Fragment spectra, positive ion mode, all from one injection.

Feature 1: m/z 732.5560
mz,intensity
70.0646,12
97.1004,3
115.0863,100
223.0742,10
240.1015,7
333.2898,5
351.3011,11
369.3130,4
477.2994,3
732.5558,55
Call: Best ion formula, uncertain: C40H79NO8P+. A better scan would help confirm this. Much of the strong signal is not assigned to this ion. Observed at 20.5 min.

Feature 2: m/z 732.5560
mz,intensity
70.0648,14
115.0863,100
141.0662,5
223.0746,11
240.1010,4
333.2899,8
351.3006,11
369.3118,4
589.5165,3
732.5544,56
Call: The ion is C40H79NO8P+. A better scan would help confirm this. Much of the strong signal is not assigned to this ion. Observed at 20.4 min.

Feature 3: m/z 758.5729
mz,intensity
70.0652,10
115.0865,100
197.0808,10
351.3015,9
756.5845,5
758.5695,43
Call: The ion is C42H81NO8P+. A better scan would help confirm this. Much of the strong signal is not assigned to this ion. Observed at 20.4 min.

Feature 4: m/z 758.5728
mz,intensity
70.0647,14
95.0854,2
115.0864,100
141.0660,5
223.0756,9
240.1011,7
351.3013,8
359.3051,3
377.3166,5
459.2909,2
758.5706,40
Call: The ion is C42H81NO8P+. A better scan would help confirm this. Much of the strong signal is not assigned to this ion. Observed at 20.5 min.

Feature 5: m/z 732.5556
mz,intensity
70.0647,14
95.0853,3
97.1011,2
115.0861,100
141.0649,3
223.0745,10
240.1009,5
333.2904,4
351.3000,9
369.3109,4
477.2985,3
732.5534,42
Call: The ion is C40H79NO8P+. A better scan would help confirm this. Much of the strong signal is not assigned to this ion. Observed at 20.4 min.

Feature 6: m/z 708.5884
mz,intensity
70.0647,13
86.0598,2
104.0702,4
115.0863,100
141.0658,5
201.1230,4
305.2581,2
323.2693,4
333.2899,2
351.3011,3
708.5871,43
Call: Fragments with one fitting formula: 141.0658 C6H9N2O2+, 115.0863 C5H11N2O+, 70.0647 C4H8N+. Observed at 20.5 min.

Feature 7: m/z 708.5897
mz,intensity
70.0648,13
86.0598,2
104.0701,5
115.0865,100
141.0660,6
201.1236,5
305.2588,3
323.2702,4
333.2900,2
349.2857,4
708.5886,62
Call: Fragments with one fitting formula: 141.0660 C6H9N2O2+, 115.0865 C5H11N2O+, 70.0648 C4H8N+. Candidate ion formulas, none certain: C41H78N3O6+ (100% of fragment height). Observed at 20.5 min.

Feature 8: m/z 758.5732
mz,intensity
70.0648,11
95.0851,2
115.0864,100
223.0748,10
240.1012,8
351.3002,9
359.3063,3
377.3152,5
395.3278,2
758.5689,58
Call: Best ion formula, uncertain: C42H81NO8P+. A better scan would help confirm this. Much of the strong signal is not assigned to this ion. Observed at 20.5 min.

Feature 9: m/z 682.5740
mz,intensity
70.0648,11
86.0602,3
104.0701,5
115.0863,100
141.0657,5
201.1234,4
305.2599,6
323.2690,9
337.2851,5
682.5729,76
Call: Fragments with one fitting formula: 115.0863 C5H11N2O+, 70.0648 C4H8N+. Candidate ion formulas, none certain: C39H76N3O6+ (100% of fragment height). Observed at 20.4 min.

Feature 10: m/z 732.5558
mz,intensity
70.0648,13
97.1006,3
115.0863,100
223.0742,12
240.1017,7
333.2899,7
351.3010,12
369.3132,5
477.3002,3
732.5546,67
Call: The ion is C40H79NO8P+. A better scan would help confirm this. Observed at 20.4 min.

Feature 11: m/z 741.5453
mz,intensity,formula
95.0851,8,C7H11+
115.0864,18,
121.1014,5,C9H13+
135.1167,9,C10H15+
197.0808,100,C10H13O4+
741.5428,21,precursor
Call: Best ion formula, uncertain: C42H78O8P+. Another ion of the same compound would help confirm this. Confidence 0.61. Observed at 20.5 min.

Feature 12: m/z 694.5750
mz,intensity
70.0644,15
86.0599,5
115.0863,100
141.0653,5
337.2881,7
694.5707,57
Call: Fragments with one fitting formula: 141.0653 C6H9N2O2+, 115.0863 C5H11N2O+, 86.0599 C4H8NO+, 70.0644 C4H8N+. Commonly read as 70.0644 (proline immonium), though other structures fit. Observed at 20.4 min.

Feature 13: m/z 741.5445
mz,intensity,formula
95.0851,9,C7H11+
107.0851,6,C8H11+
115.0866,16,
121.1007,5,C9H13+
147.1157,6,
159.1164,6,C12H15+
197.0808,100,C10H13O4+
741.5439,18,precursor
Call: Best ion formula, uncertain: C42H78O8P+. Another ion of the same compound would help confirm this. Confidence 0.59. Observed at 20.5 min.

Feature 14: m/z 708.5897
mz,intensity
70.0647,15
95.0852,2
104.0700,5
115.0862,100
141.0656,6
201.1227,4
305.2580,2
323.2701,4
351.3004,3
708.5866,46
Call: Fragments with one fitting formula: 141.0656 C6H9N2O2+, 115.0862 C5H11N2O+, 70.0647 C4H8N+. Observed at 20.5 min.

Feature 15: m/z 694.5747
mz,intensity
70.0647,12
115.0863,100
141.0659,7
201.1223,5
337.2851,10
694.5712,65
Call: Fragments with one fitting formula: 141.0659 C6H9N2O2+, 115.0863 C5H11N2O+, 70.0647 C4H8N+. Observed at 20.4 min.

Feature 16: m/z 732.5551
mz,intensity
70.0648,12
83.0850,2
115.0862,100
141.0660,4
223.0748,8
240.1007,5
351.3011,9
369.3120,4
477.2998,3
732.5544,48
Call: Best ion formula, uncertain: C40H79NO8P+. A better scan would help confirm this. Much of the strong signal is not assigned to this ion. Observed at 20.6 min.

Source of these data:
Organism or sample type: Vibrio
Mass spectrometer: impact II
Study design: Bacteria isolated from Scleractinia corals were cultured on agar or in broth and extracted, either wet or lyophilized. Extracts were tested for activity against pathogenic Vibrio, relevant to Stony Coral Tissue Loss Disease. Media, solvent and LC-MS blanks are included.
Extract: Wet
Medium: agar
Strain: Cn52-H1
Study: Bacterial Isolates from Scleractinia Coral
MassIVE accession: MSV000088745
